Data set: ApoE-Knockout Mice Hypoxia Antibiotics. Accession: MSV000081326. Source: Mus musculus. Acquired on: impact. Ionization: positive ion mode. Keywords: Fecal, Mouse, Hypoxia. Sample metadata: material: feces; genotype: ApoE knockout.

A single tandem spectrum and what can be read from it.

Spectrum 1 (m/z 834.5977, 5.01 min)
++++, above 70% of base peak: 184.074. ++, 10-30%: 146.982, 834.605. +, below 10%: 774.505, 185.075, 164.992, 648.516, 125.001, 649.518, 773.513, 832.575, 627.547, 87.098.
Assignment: Ion C48H85NO8P+, likely [M+H]+ of C48H84NO8P; structure open. Class: Glycerophospholipids.
Assigned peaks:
- 834.605: precursor
- 648.516: C39H71NO4P+
- 125.001: C2H6O4P+
